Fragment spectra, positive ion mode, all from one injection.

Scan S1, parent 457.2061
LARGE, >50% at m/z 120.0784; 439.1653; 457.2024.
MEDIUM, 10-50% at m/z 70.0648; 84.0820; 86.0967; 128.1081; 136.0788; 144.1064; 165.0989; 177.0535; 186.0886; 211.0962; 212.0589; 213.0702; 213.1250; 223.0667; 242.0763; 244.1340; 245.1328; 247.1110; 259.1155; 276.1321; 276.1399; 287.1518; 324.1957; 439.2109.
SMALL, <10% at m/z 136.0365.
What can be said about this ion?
By mass alone: 128.1081 C7H14NO+, 86.0967 C5H12N+, 84.0820 C5H10N+, 70.0648 C4H8N+. Possible markers: 86.0967 (leucine or isoleucine immonium), 84.0820 (lysine or pipecolate immonium). Retention time: 8.2 min.

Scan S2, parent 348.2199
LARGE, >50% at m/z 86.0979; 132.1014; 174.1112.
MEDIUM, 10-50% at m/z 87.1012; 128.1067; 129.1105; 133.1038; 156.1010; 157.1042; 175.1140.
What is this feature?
Ion formula C16H31N2O6+; adduct and structure open. The selected precursor is its M+1 isotope peak. Retention time: 8.3 min.

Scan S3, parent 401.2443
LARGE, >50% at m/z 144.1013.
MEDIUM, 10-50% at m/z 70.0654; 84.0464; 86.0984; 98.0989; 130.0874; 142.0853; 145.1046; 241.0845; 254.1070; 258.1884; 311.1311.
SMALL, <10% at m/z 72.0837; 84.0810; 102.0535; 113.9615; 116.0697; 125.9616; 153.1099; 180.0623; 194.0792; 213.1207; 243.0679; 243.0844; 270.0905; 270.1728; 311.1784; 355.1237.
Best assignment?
Ion formula probably C19H34N3O6+. The selected precursor is its M+1 isotope peak. Retention time: 8.2 min.

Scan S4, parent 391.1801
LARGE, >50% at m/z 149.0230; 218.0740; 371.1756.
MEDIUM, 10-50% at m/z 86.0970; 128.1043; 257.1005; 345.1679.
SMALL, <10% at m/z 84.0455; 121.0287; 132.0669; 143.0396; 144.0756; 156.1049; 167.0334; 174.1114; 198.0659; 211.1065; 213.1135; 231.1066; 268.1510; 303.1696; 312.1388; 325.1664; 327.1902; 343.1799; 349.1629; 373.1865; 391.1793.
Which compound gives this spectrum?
Losses from the precursor: HF to 371.1756. By mass alone: 86.0970 C5H12N+. Retention time: 8.3 min.

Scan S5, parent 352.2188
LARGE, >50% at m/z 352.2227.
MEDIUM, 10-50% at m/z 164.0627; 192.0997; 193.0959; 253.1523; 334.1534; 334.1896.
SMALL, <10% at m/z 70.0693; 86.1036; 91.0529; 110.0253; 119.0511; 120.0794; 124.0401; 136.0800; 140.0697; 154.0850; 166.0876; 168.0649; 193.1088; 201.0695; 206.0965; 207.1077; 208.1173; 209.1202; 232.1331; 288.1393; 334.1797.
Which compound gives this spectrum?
Ion formula probably C16H31N3NaO4+. This spectrum alone may not be enough to confirm it. Retention time: 8.3 min.

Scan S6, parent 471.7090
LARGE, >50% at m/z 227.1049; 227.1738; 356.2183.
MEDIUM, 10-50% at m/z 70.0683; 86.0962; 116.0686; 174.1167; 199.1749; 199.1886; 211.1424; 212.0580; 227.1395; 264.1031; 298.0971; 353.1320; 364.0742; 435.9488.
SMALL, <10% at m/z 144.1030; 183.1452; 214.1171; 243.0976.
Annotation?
By mass alone: 144.1030 C7H14NO2+, 86.0962 C5H12N+. Possible markers: 86.0962 (leucine or isoleucine immonium). Retention time: 8.3 min.

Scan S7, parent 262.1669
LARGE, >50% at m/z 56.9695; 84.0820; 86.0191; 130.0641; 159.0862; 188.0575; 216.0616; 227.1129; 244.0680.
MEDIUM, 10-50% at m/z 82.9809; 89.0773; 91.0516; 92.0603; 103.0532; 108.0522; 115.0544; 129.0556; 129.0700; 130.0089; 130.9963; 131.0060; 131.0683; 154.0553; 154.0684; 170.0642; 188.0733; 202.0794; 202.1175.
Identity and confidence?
By mass alone: 129.0556 C6H9O3+. Retention time: 8.3 min.

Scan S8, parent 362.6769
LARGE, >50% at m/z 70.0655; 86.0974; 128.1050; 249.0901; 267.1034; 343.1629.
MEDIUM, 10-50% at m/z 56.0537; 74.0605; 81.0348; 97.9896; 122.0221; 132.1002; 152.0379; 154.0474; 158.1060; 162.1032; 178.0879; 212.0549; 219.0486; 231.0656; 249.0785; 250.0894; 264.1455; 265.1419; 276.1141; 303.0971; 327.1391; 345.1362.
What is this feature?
By mass alone: 86.0974 C5H12N+, 74.0605 C3H8NO+, 70.0655 C4H8N+. Possible markers: 86.0974 (leucine or isoleucine immonium), 70.0655 (proline immonium). Retention time: 8.3 min.

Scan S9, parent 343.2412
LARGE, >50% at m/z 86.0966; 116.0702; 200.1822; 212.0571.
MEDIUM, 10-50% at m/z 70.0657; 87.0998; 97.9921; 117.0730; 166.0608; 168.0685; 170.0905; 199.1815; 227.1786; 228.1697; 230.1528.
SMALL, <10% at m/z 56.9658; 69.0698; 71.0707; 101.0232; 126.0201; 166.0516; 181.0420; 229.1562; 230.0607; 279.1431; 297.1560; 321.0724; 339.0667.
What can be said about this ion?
[M+H]+ of C17H31N3O4; a weak lead is Ile-Ile-Pro, CCC(C)C(N)C(=O)NC(C(=O)N1CCCC1C(=O)O)C(C)CC or something close to it. The selected precursor is its M+1 isotope peak. Retention time: 8.2 min.

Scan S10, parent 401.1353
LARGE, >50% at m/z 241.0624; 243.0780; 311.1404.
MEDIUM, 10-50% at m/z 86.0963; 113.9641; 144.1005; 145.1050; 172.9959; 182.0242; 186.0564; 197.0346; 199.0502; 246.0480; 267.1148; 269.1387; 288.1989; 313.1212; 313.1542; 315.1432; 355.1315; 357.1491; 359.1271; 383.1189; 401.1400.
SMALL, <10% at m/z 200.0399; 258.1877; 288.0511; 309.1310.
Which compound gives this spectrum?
Losses from the precursor: C2H2O to 359.1271, CH2O2 to 355.1315. By mass alone: 86.0963 C5H12N+. Ranked ion formulas (unconfirmed): C17H25N2O7S+ (87% of fragment height). Retention time: 8.3 min.

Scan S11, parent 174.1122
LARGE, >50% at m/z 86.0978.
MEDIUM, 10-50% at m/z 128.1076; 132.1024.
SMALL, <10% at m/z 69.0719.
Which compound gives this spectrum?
Losses from the precursor: C2H2O to 132.1024, CH2O2 to 128.1076. By mass alone: 128.1076 C7H14NO+. Retention time: 8.3 min.

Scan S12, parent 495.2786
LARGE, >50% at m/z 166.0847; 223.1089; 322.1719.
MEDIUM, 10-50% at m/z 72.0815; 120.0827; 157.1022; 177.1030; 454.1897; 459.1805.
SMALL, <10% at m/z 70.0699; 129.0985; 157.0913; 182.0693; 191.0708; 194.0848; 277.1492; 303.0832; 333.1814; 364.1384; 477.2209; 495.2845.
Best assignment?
By mass alone: 157.1022 C12H13+, 72.0815 C4H10N+. Retention time: 8.3 min.

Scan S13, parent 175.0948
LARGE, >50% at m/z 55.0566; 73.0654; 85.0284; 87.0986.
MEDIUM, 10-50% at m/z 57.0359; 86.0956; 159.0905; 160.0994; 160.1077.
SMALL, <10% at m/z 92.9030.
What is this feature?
By mass alone: 85.0284 C4H5O2+. Retention time: 8.4 min.

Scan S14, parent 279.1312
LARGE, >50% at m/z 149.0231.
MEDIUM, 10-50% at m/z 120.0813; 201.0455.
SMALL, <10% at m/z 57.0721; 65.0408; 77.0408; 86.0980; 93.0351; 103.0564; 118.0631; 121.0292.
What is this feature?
Likely formula C12H20N2O4 ([M+Na]+, ion C12H20N2NaO4+). This ion alone may not settle the call. Retention time: 8.4 min.

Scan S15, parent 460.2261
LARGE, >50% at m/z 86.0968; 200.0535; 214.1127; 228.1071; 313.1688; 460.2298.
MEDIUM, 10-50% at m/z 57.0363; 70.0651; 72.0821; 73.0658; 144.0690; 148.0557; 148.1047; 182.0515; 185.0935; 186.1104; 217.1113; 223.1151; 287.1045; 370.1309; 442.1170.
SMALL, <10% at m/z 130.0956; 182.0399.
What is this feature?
By mass alone: 86.0968 C5H12N+, 73.0658 C4H9O+, 70.0651 C4H8N+. Possible markers: 86.0968 (leucine or isoleucine immonium), 70.0651 (proline immonium). Retention time: 8.2 min.

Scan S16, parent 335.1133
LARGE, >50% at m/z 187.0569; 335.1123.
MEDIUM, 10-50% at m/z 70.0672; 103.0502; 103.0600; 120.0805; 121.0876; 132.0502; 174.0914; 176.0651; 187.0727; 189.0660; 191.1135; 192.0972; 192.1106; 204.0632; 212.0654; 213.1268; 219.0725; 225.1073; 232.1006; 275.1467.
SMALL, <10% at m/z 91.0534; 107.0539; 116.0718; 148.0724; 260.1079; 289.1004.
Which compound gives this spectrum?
By mass alone: 120.0805 C8H10N+, 116.0718 C5H10NO2+. Possible markers: 120.0805 (phenylalanine immonium). Retention time: 8.4 min.

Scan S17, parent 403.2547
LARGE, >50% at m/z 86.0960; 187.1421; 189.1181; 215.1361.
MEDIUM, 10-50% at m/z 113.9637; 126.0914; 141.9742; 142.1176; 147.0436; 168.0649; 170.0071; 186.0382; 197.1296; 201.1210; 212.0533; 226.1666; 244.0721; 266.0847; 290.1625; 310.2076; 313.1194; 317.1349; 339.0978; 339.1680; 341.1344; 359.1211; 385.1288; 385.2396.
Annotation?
By mass alone: 86.0960 C5H12N+. Possible markers: 86.0960 (leucine or isoleucine immonium). Retention time: 8.3 min.

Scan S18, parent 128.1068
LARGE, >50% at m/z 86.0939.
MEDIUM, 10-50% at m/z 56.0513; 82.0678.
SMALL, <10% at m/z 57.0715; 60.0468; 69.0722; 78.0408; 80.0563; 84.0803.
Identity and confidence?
Ion formula probably C7H14NO+. This spectrum alone may not be enough to confirm it. Some main peaks are unassigned, so the spectrum may be mixed. Retention time: 8.3 min.

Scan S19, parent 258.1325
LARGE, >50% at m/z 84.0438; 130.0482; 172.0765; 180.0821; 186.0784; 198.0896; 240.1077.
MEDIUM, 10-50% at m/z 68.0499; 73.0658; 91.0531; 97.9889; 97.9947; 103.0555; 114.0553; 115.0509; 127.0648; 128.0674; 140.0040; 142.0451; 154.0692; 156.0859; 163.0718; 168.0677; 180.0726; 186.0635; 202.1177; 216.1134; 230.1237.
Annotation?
By mass alone: 114.0553 C5H8NO2+, 73.0658 C4H9O+, 68.0499 C4H6N+. Retention time: 8.2 min.

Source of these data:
Source given for the study: vinegar
Acquired on: Agilent 5977B,  TripleTOF5600
Sample: material: commercial vinegar
Study: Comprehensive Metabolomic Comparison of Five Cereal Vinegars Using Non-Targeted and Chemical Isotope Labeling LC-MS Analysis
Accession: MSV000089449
